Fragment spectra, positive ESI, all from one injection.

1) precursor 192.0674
strong (>30%): 146.061 [C9H8NO+ loss of CH2O2] 192.065 [precursor]
medium (5-30%): 128.049 [C9H6N+ loss of CH2O2 + H2O] 147.069 167.970
weak (<5%): 99.036 119.070 120.083 126.964 129.068 141.970 144.962 147.044 [C9H7O2+ loss of CH3NO] 148.022 150.091 151.053 168.046 175.041 180.998
Result: C10H10NO3+; most likely C10H9NO3 as [M+H]+. No structure assigned. A better scan would help confirm this. Retention 2.1 min.
Possible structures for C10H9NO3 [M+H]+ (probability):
  5-hydroxyindole-3-acetic acid, O=C(O)Cc1c[nH]c2ccc(O)cc12 0.25
  other 0.75

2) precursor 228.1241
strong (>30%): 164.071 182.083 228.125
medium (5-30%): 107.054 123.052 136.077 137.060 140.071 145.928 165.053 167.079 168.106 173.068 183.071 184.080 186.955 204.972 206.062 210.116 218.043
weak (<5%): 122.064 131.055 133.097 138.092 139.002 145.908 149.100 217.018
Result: Best ion formula, uncertain: C11H18NO4+. A better scan would help confirm this. Retention 2.2 min.

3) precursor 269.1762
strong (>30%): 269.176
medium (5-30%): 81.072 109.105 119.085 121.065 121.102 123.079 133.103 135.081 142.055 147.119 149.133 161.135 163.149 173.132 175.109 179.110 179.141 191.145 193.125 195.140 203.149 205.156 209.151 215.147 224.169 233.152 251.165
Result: Best ion formula, uncertain: C15H25O4+. Retention 2.2 min.

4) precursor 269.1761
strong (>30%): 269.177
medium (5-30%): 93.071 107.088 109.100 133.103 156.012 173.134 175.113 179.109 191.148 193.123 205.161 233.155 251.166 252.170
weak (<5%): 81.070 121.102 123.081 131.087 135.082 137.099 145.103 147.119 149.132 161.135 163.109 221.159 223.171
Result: Best ion formula, uncertain: C15H25O4+. A better scan would help confirm this. Retention 2.2 min.

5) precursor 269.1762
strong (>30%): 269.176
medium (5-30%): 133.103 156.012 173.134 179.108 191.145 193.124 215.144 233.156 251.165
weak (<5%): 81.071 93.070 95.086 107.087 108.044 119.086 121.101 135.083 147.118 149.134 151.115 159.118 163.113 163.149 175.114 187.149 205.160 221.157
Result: The ion is C15H25O4+. A better scan would help confirm this. Retention 2.2 min.

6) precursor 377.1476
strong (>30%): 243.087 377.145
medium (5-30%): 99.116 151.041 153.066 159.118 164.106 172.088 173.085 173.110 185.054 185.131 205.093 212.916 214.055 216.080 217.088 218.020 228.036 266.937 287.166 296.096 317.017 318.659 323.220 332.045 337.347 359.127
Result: Tentatively Riboflavin, Cc1cc2nc3c(=O)[nH]c(=O)nc-3n(CC(O)C(O)C(O)CO)c2cc1C (C17H20N4O6, [M+H]+). Retention 2.3 min.

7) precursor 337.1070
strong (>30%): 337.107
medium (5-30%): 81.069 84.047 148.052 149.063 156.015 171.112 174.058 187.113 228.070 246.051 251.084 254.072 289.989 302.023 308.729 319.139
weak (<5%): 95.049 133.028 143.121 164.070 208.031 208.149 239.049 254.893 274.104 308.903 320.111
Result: Best ion formula, uncertain: C18H18NaO5+. Another ion of the same compound would help confirm this. Retention 2.4 min.

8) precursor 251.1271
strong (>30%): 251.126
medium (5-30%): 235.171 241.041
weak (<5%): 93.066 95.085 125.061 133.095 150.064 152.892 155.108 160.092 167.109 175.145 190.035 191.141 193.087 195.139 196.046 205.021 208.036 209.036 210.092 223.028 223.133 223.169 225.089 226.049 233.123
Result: Best ion formula, uncertain: C12H20NaO4+. A better scan would help confirm this. Retention 2.4 min.

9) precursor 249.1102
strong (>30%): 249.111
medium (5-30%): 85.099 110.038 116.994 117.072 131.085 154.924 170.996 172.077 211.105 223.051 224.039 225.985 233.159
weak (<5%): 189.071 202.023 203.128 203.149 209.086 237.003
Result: Best ion formula, uncertain: C12H18NaO4+. A better scan would help confirm this. Retention 2.4 min.

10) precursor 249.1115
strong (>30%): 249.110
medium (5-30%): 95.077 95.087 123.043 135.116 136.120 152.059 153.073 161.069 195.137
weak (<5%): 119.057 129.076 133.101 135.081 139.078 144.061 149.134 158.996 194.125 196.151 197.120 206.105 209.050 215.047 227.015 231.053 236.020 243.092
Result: Best ion formula, uncertain: C12H18NaO4+. A better scan would help confirm this. Retention 2.5 min.

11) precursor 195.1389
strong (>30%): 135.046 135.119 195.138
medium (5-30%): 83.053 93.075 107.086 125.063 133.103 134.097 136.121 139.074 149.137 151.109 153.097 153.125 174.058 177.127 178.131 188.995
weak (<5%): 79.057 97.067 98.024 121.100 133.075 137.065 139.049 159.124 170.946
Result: The ion is C12H19O2+. A better scan would help confirm this. Some main peaks are unassigned, so the spectrum may be mixed. Retention 2.5 min.

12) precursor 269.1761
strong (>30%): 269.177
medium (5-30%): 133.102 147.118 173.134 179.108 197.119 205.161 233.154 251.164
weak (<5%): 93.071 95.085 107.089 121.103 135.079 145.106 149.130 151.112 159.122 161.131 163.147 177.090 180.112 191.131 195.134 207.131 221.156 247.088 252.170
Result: Neutral losses: H2O to 251.164, 2 H2O to 233.154, CH2O2 + H2O to 205.161. Low-mass fragments fit 147.118 C11H15+, 133.102 C10H13+. Retention 2.5 min.

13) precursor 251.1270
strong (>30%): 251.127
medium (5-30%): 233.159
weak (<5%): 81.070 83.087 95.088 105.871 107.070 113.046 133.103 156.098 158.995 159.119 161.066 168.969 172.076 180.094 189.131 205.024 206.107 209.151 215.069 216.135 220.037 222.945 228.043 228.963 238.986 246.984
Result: Best ion formula, uncertain: C12H20NaO4+. A better scan would help confirm this. Retention 2.5 min.

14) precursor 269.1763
strong (>30%): 269.176 [precursor]
medium (5-30%): 179.111 193.123 [C12H17O2+ loss of C3H8O2] 197.118 [C11H17O3+ loss of C4H8O] 233.154 [C15H21O2+ loss of 2 H2O]
weak (<5%): 81.069 [C6H9+] 93.075 95.090 107.088 119.086 [C9H11+] 133.100 [C10H13+] 135.078 135.112 145.101 [C11H13+] 147.119 149.134 173.131 [C13H17+ loss of C2H8O4] 187.153 191.146 195.137 [C12H19O2+ loss of C3H6O2] 205.157 207.126 209.146 234.157 243.112 247.091 251.163 [C15H23O3+ loss of H2O] 266.105
Result: C15H25O4+; most likely C15H24O4 as [M+H]+. No structure assigned. Retention 2.5 min.

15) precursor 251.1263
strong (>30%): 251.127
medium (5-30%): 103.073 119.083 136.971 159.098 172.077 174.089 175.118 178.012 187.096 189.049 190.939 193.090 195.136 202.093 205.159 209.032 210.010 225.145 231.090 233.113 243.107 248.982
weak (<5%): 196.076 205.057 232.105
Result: Best ion formula, uncertain: C14H19O4+. The call may need more than this one scan. Retention 2.5 min.

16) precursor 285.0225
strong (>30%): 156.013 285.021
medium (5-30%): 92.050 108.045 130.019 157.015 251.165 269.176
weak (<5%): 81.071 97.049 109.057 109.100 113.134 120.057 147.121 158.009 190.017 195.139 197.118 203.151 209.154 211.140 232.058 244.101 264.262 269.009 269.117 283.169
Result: Likely Sulfachloropyridazine, Nc1ccc(S(=O)(=O)Nc2ccc(Cl)nn2)cc1 (C10H9ClN4O2S, [M+H]+). Retention 2.5 min.

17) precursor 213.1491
strong (>30%): 135.118 [C10H15+ loss of C2H6O3] 195.137 [C12H19O2+ loss of H2O]
medium (5-30%): 84.961 94.077 97.066 [C6H9O+] 104.143 107.049 [C7H7O+] 117.020 121.036 121.065 125.063 126.051 133.099 133.997 136.121 143.995 153.129 [C10H17O+ loss of C2H4O2] 158.060 166.028 177.131 189.003 189.049 192.993 194.893 203.989 209.140 211.011 213.153
Result: C12H21O3+; most likely C12H20O3 as [M+H]+. No structure assigned. Retention 2.5 min.
Possible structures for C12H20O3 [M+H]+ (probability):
  Dihydrojasmonic Acid, CCCCCC1C(=O)CCC1CC(=O)O 0.26
  cucurbic acid, CCC=CCC1C(O)CCC1CC(=O)O 0.03
  (2-hydroxy-2-methyl-5-prop-1-en-2-ylcyclohexyl) acetate, C=C(C)C1CCC(C)(O)C(OC(C)=O)C1 0.03
  other 0.68

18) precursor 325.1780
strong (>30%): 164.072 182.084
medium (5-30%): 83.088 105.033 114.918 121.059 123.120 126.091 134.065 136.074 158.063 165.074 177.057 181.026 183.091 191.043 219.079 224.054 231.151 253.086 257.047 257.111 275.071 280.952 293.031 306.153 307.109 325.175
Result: Best ion formula, uncertain: C16H25N2O5+. A better scan would help confirm this. Retention 2.6 min.

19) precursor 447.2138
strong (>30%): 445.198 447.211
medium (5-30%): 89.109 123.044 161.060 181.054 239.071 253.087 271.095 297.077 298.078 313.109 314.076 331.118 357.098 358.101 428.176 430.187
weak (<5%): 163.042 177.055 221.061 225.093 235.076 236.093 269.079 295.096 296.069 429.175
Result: Unknown. Retention 2.6 min.

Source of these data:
Organism or sample type: Homo sapiens
Mass spectrometer: impact
Extract: ethanol-water (9:1)
Method: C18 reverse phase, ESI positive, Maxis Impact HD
Clinical group: healthy
Time: day 24
Material: feces
Project: Malawi Legume Study
Tags: Stool, metabolomics
